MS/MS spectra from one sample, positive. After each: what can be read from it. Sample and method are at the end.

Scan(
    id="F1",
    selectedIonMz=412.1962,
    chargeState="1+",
    peakList=[(86.0970, 0.10), (120.0810, 1.00), (219.1494, 0.43), (247.1452, 0.10), (271.1339, 0.06, "C17H19O3+"), (285.1480, 0.09, "C18H21O3+"), (303.1589, 0.07, "C18H23O4+"), (313.1471, 0.14), (331.1169, 0.06, "C18H19O6+ (loss of C2H11NO2)"), (331.1541, 0.19, "C19H23O5+ (loss of CH7NO3)"), (341.1386, 0.08, "C20H21O5+ (loss of H9NO3)"), (349.1289, 0.08, "C18H21O7+ (loss of C2H9NO)"), (349.1630, 0.09), (359.1489, 0.15, "C20H23O6+ (loss of 2 H2O + NH3)"), (377.1150, 0.10), (377.1616, 0.22), (395.1318, 0.08), (395.1757, 0.17)]
)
Tentative composition C20H30NO8+. (p = 0.65). It comes off at 5.3 min.

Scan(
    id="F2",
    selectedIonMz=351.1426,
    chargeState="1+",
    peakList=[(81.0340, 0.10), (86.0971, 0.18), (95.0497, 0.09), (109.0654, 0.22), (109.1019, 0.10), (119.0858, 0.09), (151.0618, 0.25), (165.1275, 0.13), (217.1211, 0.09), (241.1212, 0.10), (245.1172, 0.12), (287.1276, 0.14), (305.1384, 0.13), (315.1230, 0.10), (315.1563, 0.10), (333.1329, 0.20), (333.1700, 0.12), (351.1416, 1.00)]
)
Formula candidates: C17H20N4NaO3+ (90% of fragment height). Losses from the precursor: H2O to 333.1329, 2 H2O to 315.1230, CH2O2 to 305.1384, CH2O2 + H2O to 287.1276. By mass alone: 165.1275 C11H17O+, 151.0618 C6H7N4O+, 119.0858 C9H11+, 109.1019 C8H13+, 109.0654 C7H9O+, 95.0497 C6H7O+, 86.0971 C5H12N+, 81.0340 C5H5O+. Commonly read as 86.0971 (leucine or isoleucine immonium), though other structures fit. It comes off at 5.3 min.

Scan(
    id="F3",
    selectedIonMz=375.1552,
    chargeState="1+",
    peakList=[(152.0707, 0.46, "C8H10NO2+"), (194.0813, 1.00, "C10H12NO3+"), (273.1235, 0.05, "C15H17N2O3+")]
)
C19H23N2O6+; most likely C19H22N2O6 as [M+H]+. No structure assigned. (p = 0.79). It comes off at 5.4 min.
Structure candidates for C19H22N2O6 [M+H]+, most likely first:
  Cc1c(C=O)[nH]c(Cc2[nH]c(C=O)c(C)c2CCC(=O)O)c1CCC(=O)O, p=46%
  Cc1c(Cc2[nH]c(C=O)c(CCC(=O)O)c2C)[nH]c(C=O)c1CCC(=O)O (in silico), p=3%
  something else, p=51%

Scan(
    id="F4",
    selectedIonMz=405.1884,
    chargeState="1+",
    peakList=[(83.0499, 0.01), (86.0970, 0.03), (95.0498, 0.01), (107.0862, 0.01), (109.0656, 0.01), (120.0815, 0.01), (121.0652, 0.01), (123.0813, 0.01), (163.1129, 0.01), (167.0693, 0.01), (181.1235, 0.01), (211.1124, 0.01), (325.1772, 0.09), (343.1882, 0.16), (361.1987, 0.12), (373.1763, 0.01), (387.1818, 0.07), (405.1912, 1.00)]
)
Losses from the precursor: CO2 to 361.1987. By mass alone: 121.0652 C8H9O+, 120.0815 C8H10N+, 107.0862 C8H11+, 95.0498 C6H7O+, 86.0970 C5H12N+. Commonly read as 86.0970 (leucine or isoleucine immonium), though other structures fit. It comes off at 5.4 min.

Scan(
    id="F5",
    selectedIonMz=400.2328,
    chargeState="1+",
    peakList=[(91.0547, 0.08, "C7H7+"), (125.0599, 0.16, "C7H9O2+"), (131.0857, 0.05, "C10H11+"), (149.0962, 0.05, "C10H13O+"), (155.0853, 0.05, "C12H11+"), (163.1117, 0.26, "C11H15O+"), (181.1222, 1.00, "C11H17O2+"), (329.1744, 0.06, "C20H25O4+ (loss of H9NO3)"), (347.1850, 0.06, "C20H27O5+ (loss of 2 H2O + NH3)"), (382.2013, 0.17)]
)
C20H34NO7+; most likely C20H30O7 as [M+NH4]+. No structure assigned. (p = 0.82). It comes off at 5.4 min.

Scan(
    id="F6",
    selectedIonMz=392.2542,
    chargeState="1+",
    peakList=[(86.0970, 1.00, "C5H12N+"), (109.0652, 0.04, "C7H9O+"), (120.0810, 0.31, "C8H10N+"), (149.0235, 0.21, "C8H5O3+"), (150.0271, 0.13), (199.1805, 0.47, "C11H23N2O+"), (227.1752, 0.12, "C12H23N2O2+"), (233.1651, 0.18, "C14H21N2O+"), (279.1700, 0.05, "C15H23N2O3+")]
)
[M+H]+ of C21H33N3O4; a weak lead is Leu-Leu-Phe, CC(C)CC(N)C(=O)NC(CC(C)C)C(=O)NC(Cc1ccccc1)C(=O)O or something close to it. Likely class: Polypeptides. (p = 0.52). It comes off at 5.4 min.
Structure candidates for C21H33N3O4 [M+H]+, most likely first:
  Leu-Leu-Phe, CC(C)CC(N)C(=O)NC(CC(C)C)C(=O)NC(Cc1ccccc1)C(=O)O, p=21%
  Ile-Leu-Phe, CCC(C)C(N)C(=O)NC(CC(C)C)C(=O)NC(Cc1ccccc1)C(=O)O, p=5%
  Leu-Ile-Phe, CCC(C)C(NC(=O)C(N)CC(C)C)C(=O)NC(Cc1ccccc1)C(=O)O, p=5%
  Ile-Ile-Phe, CCC(C)C(N)C(=O)NC(C(=O)NC(Cc1ccccc1)C(=O)O)C(C)CC, p=4%
  something else, p=65%

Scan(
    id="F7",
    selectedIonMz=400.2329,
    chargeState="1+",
    peakList=[(83.0498, 0.04, "C5H7O+"), (125.0599, 0.15, "C7H9O2+"), (149.0600, 0.04, "C9H9O2+"), (163.1118, 0.27, "C11H15O+"), (181.1223, 1.00, "C11H17O2+"), (283.1691, 0.05, "C19H23O2+"), (319.1544, 0.04, "C18H23O5+ (loss of C2H11NO2)"), (329.1747, 0.07, "C20H25O4+ (loss of H9NO3)"), (347.1854, 0.08, "C20H27O5+ (loss of 2 H2O + NH3)"), (365.1592, 0.05), (382.2019, 0.04)]
)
C20H34NO7+; most likely C20H30O7 as [M+NH4]+. No structure assigned. A better scan would help confirm this. (p = 0.81). It comes off at 5.5 min.

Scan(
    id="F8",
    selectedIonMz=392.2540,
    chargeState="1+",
    peakList=[(86.0970, 1.00, "C5H12N+"), (120.0811, 0.73, "C8H10N+"), (149.0234, 0.12, "C8H5O3+"), (150.0268, 0.07), (199.1805, 0.35, "C11H23N2O+"), (227.1752, 0.12, "C12H23N2O2+"), (233.1648, 0.36, "C14H21N2O+"), (245.1855, 0.04, "C12H25N2O3+"), (261.1602, 0.09, "C15H21N2O2+"), (279.1698, 0.05, "C15H23N2O3+")]
)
[M+H]+ of C21H33N3O4; a weak lead is Leu-Leu-Phe, CC(C)CC(N)C(=O)NC(CC(C)C)C(=O)NC(Cc1ccccc1)C(=O)O or something close to it. Likely class: Polypeptides. (p = 0.52). It comes off at 5.5 min.
Structure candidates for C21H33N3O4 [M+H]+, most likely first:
  Leu-Leu-Phe, CC(C)CC(N)C(=O)NC(CC(C)C)C(=O)NC(Cc1ccccc1)C(=O)O, p=21%
  Ile-Leu-Phe, CCC(C)C(N)C(=O)NC(CC(C)C)C(=O)NC(Cc1ccccc1)C(=O)O, p=5%
  Leu-Ile-Phe, CCC(C)C(NC(=O)C(N)CC(C)C)C(=O)NC(Cc1ccccc1)C(=O)O, p=5%
  Ile-Ile-Phe, CCC(C)C(N)C(=O)NC(C(=O)NC(Cc1ccccc1)C(=O)O)C(C)CC, p=4%
  something else, p=65%

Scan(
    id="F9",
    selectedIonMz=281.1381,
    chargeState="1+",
    peakList=[(119.0855, 0.14, "C9H11+"), (123.0809, 0.11, "C8H11O+"), (133.1015, 0.10, "C10H13+"), (147.0803, 0.10, "C10H11O+"), (151.0753, 0.15, "C9H11O2+"), (161.0962, 0.11, "C11H13O+"), (165.0912, 0.13, "C10H13O2+"), (175.1117, 0.14, "C12H15O+"), (189.1273, 0.12, "C13H17O+ (loss of C2H4O4)"), (203.1068, 0.13, "C13H15O2+ (loss of C2H6O3)"), (217.1221, 0.23, "C14H17O2+ (loss of CH2O2 + H2O)"), (221.9914, 0.32), (235.1322, 0.21, "C14H19O3+ (loss of CH2O2)"), (235.1687, 0.17), (245.1169, 0.16, "C15H17O3+ (loss of 2 H2O)"), (263.1282, 0.31, "C15H19O4+ (loss of H2O)"), (263.1644, 1.00), (281.1371, 0.79, "C15H21O5+ precursor")]
)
C15H21O5+; most likely C15H20O5 as [M+H]+. No structure assigned. (p = 0.83). It comes off at 5.6 min.

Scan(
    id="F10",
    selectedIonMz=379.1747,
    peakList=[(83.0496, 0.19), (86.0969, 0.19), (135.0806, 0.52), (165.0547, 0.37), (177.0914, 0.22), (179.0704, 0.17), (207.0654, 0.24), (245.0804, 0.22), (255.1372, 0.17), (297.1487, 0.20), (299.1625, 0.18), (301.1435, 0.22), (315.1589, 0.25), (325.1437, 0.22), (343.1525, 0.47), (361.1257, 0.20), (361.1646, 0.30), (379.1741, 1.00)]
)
Losses from the precursor: H2O to 361.1646, 3 H2O to 325.1437, CH2O2 + H2O to 315.1589. By mass alone: 135.0806 C9H11O+, 86.0969 C5H12N+, 83.0496 C5H7O+. Commonly read as 86.0969 (leucine or isoleucine immonium), though other structures fit. It comes off at 5.6 min.

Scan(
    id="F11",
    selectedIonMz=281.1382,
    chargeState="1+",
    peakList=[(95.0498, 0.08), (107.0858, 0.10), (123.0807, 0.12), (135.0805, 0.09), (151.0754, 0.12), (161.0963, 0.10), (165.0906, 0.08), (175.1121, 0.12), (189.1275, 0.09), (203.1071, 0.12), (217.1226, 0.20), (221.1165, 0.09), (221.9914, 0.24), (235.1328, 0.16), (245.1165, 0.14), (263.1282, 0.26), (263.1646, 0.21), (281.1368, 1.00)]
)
Losses from the precursor: H2O to 263.1282, 2 H2O to 245.1165, CH2O2 to 235.1328, CH2O2 + H2O to 217.1226. By mass alone: 135.0805 C9H11O+, 123.0807 C8H11O+, 107.0858 C8H11+, 95.0498 C6H7O+. It comes off at 5.7 min.

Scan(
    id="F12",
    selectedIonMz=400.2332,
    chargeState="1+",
    peakList=[(95.0497, 0.07, "C6H7O+"), (125.0600, 0.17, "C7H9O2+"), (149.0600, 0.07, "C9H9O2+"), (163.1117, 0.25, "C11H15O+"), (181.1223, 1.00, "C11H17O2+"), (191.0702, 0.08, "C11H11O3+"), (273.1128, 0.08), (283.1699, 0.07, "C19H23O2+"), (301.1436, 0.08, "C18H21O4+ (loss of C2H13NO3)"), (301.1804, 0.11, "C19H25O3+ (loss of CH9NO4)"), (311.1641, 0.08, "C20H23O3+ (loss of H11NO4)"), (319.1545, 0.11, "C18H23O5+ (loss of C2H11NO2)"), (329.1740, 0.25, "C20H25O4+ (loss of H9NO3)"), (347.1482, 0.11), (347.1859, 0.28, "C20H27O5+ (loss of 2 H2O + NH3)"), (365.1216, 0.06), (365.1596, 0.15), (383.1731, 0.07)]
)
C20H34NO7+; most likely C20H30O7 as [M+NH4]+. No structure assigned. A better scan would help confirm this. (p = 0.84). It comes off at 5.7 min.

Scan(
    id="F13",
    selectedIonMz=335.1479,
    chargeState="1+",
    peakList=[(81.0705, 0.05, "C6H9+"), (109.0653, 0.06, "C7H9O+"), (119.0860, 0.06, "C9H11+"), (131.0859, 0.06, "C10H11+"), (137.0600, 0.06, "C8H9O2+"), (145.1015, 0.06, "C11H13+"), (159.1174, 0.05, "C12H15+"), (173.0965, 0.05, "C12H13O+"), (229.1228, 0.05, "C15H17O2+"), (243.1372, 0.06), (247.1309, 0.18), (257.1222, 0.06), (271.1339, 0.10, "C17H19O3+ (loss of CH2O2 + H2O)"), (275.1288, 0.09, "C16H19O4+ (loss of C2H4O2)"), (289.1443, 0.13, "C17H21O4+ (loss of CH2O2)"), (299.1290, 0.07, "C18H19O4+ (loss of 2 H2O)"), (317.1400, 0.24), (335.1477, 1.00, "C18H23O6+ precursor")]
)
Ion formula C18H23O6+; adduct and structure open. (p = 0.92). It comes off at 5.7 min.

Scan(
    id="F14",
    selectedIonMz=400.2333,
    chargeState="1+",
    peakList=[(125.0600, 0.11, "C7H9O2+"), (157.1012, 0.08, "C12H13+"), (163.1118, 0.37, "C11H15O+"), (181.1224, 1.00, "C11H17O2+"), (191.0704, 0.08, "C11H11O3+"), (245.1182, 0.08), (283.1694, 0.10, "C19H23O2+"), (287.1641, 0.13, "C18H23O3+"), (301.1436, 0.08, "C18H21O4+ (loss of C2H13NO3)"), (301.1801, 0.25, "C19H25O3+ (loss of CH9NO4)"), (311.1637, 0.11, "C20H23O3+ (loss of H11NO4)"), (319.1537, 0.12, "C18H23O5+ (loss of C2H11NO2)"), (319.1902, 0.12, "C19H27O4+ (loss of CH7NO3)"), (329.1747, 0.41, "C20H25O4+ (loss of H9NO3)"), (347.1487, 0.07), (347.1852, 0.61, "C20H27O5+ (loss of 2 H2O + NH3)"), (365.1539, 0.12), (365.2018, 0.09)]
)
C20H34NO7+; most likely C20H30O7 as [M+NH4]+. No structure assigned. (p = 0.82). It comes off at 5.8 min.

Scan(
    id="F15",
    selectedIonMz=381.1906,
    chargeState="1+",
    peakList=[(125.0600, 0.16, "C7H9O2+"), (163.1118, 0.27, "C11H15O+"), (181.1224, 1.00, "C11H17O2+")]
)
Tentative composition C20H29O7+. (p = 0.65). It comes off at 5.8 min.

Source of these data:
Source given for the study: environmental samples
MS platform: Q Exactive
Material: seawater dissolved organic matter
Method: IODA acquisition, positive mode
Study: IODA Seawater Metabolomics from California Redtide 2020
